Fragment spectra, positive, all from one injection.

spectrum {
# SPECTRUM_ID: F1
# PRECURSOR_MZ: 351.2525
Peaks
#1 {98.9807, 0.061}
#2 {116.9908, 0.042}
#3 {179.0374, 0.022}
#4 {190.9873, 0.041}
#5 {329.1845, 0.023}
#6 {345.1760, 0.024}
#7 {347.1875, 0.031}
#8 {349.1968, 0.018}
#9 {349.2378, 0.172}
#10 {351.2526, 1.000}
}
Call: Composition C19H36NaO4+; not identified further. This ion alone may not settle the call. tR 395 s.

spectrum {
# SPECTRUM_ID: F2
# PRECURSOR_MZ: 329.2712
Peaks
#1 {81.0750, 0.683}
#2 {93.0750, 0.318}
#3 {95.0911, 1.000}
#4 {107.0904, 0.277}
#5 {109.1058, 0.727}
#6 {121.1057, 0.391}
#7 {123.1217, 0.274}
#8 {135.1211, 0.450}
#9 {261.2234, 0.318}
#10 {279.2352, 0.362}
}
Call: Composition C19H37O4+; not identified further. Some main peaks are unassigned, so the spectrum may be mixed. tR 397 s.

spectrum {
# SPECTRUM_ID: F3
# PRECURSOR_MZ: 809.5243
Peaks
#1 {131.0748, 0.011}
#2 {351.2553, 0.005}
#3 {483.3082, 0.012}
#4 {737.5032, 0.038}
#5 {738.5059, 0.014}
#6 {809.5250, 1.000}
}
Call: Likely formula C39H78O15 ([M+Na]+, ion C39H78NaO15+). This ion alone may not settle the call. Confidence 0.71. tR 399 s.
Assigned peaks: 737.5032 C36H74NaO13+ | 809.5250 C39H78NaO15+ (precursor)

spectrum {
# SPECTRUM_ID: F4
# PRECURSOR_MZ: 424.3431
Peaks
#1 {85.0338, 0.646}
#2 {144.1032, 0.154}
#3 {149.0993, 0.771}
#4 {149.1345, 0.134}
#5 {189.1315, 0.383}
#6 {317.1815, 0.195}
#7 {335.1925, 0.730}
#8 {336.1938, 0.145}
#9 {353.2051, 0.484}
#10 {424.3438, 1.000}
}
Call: Ion formula probably C25H46NO4+. A better scan would help confirm this. Some main peaks are unassigned, so the spectrum may be mixed. tR 402 s.

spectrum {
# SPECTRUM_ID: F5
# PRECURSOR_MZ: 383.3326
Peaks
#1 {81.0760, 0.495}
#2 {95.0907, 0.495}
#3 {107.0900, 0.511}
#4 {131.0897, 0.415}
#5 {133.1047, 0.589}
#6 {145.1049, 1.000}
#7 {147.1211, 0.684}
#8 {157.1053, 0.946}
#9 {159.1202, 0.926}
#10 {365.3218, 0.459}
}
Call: Composition C27H43O+; not identified further. Some main peaks are unassigned, so the spectrum may be mixed. tR 404 s.

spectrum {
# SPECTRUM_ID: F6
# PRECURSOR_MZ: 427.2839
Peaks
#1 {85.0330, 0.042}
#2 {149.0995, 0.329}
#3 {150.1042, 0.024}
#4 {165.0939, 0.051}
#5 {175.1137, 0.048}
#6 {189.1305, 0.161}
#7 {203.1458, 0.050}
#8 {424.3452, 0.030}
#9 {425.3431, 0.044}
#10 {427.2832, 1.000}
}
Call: Composition C25H40NaO4+; not identified further. This ion alone may not settle the call. tR 405 s.

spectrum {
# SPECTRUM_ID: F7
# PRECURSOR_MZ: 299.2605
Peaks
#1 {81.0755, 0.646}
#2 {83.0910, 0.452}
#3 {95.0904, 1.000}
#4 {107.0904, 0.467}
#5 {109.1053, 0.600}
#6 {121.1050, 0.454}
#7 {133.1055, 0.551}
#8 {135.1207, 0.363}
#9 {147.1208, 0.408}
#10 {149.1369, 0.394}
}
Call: Composition C18H35O3+; not identified further. A better scan would help confirm this. Some main peaks are unassigned, so the spectrum may be mixed. tR 407 s.

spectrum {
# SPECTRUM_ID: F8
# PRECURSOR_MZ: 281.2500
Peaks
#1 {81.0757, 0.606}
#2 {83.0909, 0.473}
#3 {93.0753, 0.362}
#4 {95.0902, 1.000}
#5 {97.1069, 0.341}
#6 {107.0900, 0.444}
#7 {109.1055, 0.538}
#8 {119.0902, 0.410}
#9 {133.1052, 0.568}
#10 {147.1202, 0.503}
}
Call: Composition C18H33O2+; not identified further. Some main peaks are unassigned, so the spectrum may be mixed. tR 408 s.

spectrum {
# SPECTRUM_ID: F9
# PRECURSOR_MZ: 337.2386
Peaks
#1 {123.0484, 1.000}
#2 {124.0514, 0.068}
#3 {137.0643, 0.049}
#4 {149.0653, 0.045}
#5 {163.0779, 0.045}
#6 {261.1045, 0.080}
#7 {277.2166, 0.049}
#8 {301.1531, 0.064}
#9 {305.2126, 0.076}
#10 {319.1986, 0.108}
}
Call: Ion formula probably C20H33O4+. Some main peaks are unassigned, so the spectrum may be mixed. tR 414 s.

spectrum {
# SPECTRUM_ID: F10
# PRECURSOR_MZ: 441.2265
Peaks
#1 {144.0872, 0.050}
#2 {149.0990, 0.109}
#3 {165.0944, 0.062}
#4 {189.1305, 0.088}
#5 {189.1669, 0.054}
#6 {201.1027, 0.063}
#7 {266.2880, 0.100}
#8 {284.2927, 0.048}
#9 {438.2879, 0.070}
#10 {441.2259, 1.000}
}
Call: [M+Na]+ of C24H34O6; a weak lead is COCC(Cc1ccc(OC)c(OC)c1)C(COC)Cc1ccc(OC)c(OC)c1 or something close to it. tR 418 s.

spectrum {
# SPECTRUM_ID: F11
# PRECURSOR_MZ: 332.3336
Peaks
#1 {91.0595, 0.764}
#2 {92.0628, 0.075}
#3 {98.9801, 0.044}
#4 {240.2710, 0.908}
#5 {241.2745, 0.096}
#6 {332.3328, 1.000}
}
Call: [M]+ of C23H42N; probably Benzyl-dimethyl-tetradecylammonium, CCCCCCCCCCCCCC[N+](C)(C)Cc1ccccc1 or a near isomer. Likely class: Benzene and substituted derivatives. A better scan would help confirm this. Confidence 0.90. tR 423 s.
Candidates for C23H42N [M]+, with the chance of each: Benzyl-dimethyl-tetradecylammonium, CCCCCCCCCCCCCC[N+](C)(C)Cc1ccccc1 (0.90) | not listed (0.10)
Assigned peaks: 240.2710 C16H34N+ | 332.3328 C23H42N+ (precursor)

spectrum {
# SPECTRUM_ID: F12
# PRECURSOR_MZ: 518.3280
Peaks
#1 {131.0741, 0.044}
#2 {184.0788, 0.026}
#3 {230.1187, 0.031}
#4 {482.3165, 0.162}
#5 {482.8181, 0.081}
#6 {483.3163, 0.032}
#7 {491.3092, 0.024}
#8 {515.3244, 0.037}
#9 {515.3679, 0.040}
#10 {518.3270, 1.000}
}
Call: Ion formula probably C26H49NO7P+. A better scan would help confirm this. tR 425 s.

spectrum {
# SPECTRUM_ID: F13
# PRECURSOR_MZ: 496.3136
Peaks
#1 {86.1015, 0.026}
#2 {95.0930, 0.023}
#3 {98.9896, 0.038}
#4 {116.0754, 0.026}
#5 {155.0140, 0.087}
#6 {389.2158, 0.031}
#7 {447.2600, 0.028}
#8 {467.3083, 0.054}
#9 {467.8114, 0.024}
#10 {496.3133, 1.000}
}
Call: Ion formula probably C24H48O8P+. The selected precursor is its M+1 isotope peak. tR 433 s.

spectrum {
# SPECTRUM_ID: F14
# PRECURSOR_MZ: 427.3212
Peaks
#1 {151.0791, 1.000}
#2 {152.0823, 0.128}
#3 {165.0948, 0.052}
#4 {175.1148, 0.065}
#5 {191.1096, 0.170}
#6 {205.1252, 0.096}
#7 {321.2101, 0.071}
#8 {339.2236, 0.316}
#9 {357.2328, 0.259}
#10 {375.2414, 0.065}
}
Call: Likely formula C28H42O3 ([M+H]+, ion C28H43O3+). Some main peaks are unassigned, so the spectrum may be mixed. tR 435 s.

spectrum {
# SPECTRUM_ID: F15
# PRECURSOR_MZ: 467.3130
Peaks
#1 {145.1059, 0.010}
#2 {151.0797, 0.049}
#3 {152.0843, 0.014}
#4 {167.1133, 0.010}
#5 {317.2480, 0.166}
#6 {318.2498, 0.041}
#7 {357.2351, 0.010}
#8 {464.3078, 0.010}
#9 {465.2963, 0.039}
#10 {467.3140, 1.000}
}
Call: Ion formula probably C28H44NaO4+. A better scan would help confirm this. Confidence 0.81. tR 435 s.

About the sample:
Organism or sample type: Mus musculus
MS platform: impact
This injection: time: day 49 post-infection; treatment: uninfected control; infection phase: post; extract: 50% methanol; health: healthy; method: LC-MS C18 positive ESI, maXis Impact; material: feces; latitude and longitude as deposited: 32.84 N, 117.26 W
